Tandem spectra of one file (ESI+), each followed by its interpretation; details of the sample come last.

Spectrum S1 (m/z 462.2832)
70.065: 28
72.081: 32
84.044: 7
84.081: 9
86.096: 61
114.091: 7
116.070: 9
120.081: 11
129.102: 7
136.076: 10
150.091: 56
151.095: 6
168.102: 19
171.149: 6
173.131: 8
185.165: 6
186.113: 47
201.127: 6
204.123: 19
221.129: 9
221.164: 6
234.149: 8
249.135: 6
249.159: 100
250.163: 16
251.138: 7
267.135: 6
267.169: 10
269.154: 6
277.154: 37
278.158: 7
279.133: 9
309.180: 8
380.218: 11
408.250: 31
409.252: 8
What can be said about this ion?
Small ions: 120.081 C8H10N+, 116.070 C5H10NO2+, 86.096 C5H12N+, 84.081 C5H10N+, 84.044 C4H6NO+, 72.081 C4H10N+, 70.065 C4H8N+. Often a marker: 86.096 (leucine or isoleucine immonium), 70.065 (proline immonium); isomers are possible. RT 2.3 min.

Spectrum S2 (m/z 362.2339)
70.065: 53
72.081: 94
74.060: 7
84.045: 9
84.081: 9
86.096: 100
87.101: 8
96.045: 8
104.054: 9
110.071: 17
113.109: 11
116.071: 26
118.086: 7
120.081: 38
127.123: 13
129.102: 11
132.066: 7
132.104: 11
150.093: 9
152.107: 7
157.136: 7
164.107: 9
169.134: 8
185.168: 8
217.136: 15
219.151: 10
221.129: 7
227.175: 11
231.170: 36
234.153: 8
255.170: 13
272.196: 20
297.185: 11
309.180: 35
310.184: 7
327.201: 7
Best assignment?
Small ions: 132.066 C5H10NO3+, 127.123 C7H15N2+, 120.081 C8H10N+, 118.086 C5H12NO2+, 116.071 C5H10NO2+, 86.096 C5H12N+, 84.081 C5H10N+, 84.045 C4H6NO+, 74.060 C3H8NO+, 72.081 C4H10N+, 70.065 C4H8N+. Often a marker: 120.081 (phenylalanine immonium), 86.096 (leucine or isoleucine immonium), 70.065 (proline immonium); isomers are possible. RT 2.3 min.

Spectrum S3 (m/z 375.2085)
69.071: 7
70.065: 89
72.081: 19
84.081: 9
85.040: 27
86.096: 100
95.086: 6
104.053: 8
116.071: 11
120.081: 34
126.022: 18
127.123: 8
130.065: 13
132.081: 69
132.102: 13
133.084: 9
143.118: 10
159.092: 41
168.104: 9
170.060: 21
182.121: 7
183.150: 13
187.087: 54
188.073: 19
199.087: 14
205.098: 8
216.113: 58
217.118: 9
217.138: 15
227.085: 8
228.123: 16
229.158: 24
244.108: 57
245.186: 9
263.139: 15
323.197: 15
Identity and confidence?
Small ions: 159.092 C10H11N2+, 132.081 C9H10N+, 130.065 C9H8N+, 127.123 C7H15N2+, 120.081 C8H10N+, 116.071 C5H10NO2+, 95.086 C7H11+, 86.096 C5H12N+, 85.040 C3H5N2O+, 84.081 C5H10N+, 72.081 C4H10N+, 70.065 C4H8N+, 69.071 C5H9+. Often a marker: 159.092 (tryptophan immonium), 120.081 (phenylalanine immonium), 86.096 (leucine or isoleucine immonium); isomers are possible. RT 2.8 min.

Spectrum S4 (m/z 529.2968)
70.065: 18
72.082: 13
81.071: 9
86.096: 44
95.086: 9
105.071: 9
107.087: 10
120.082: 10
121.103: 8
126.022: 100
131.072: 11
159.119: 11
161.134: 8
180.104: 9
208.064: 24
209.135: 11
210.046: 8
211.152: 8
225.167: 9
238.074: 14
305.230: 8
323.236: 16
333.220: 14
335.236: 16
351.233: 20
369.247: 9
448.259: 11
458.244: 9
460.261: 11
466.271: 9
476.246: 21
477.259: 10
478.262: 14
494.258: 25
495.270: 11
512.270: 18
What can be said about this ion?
Tentative composition C26H45N2O7S+. This ion alone may not settle the call. RT 3.2 min.
Annotated peaks: 512.270 C26H42NO7S+ loss of NH3 | 494.258 C26H40NO6S+ loss of H2O + NH3 | 476.246 C26H38NO5S+ loss of 2 H2O + NH3 | 460.261 C22H40N2O6S+• | 369.247 C21H37O3S+ loss of C5H8N2O4 | 238.074 C8H16NO5S+ | 225.167 C14H25S+ | 211.152 C13H23S+ | 209.135 C13H21S+ | 208.064 C7H14NO4S+ | 180.104 C7H18NO2S+ | 131.072 C9H9N+• | 126.022 C2H8NO3S+ | 95.086 C7H11+ | 86.096 C5H12N+ | 81.071 C6H9+ | 72.082 C4H10N+ | 70.065 C4H8N+

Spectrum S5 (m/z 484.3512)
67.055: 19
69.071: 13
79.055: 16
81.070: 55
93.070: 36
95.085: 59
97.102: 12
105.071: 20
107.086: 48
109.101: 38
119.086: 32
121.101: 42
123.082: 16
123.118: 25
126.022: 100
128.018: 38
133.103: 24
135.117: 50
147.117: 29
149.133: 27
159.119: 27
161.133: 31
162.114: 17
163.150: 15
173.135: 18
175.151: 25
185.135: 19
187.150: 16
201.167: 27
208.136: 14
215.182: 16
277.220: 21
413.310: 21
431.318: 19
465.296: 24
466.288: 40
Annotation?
Small ions: 161.133 C12H17+, 149.133 C11H17+, 147.117 C11H15+, 135.117 C10H15+, 121.101 C9H13+, 119.086 C9H11+, 109.101 C8H13+, 107.086 C8H11+, 97.102 C7H13+, 95.085 C7H11+, 93.070 C7H9+, 81.070 C6H9+, 79.055 C6H7+, 69.071 C5H9+, 67.055 C5H7+. RT 4.7 min.

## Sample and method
Source: Mus musculus
Mass spectrometer: Q-Exactive
Preparation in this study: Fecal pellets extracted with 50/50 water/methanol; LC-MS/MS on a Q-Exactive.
Sample: material: feces; treatment: intermittent hypoxia (IHH); extract: 50/50 water/methanol; medium: high-fat diet; time: collection 5; latitude and longitude as deposited: 32.84 N, 117.26 W; cage: 1; dose: 8 weeks; genotype: LDLR knockout; setting: In chamber
Study: Mouse Fecal Metabolites
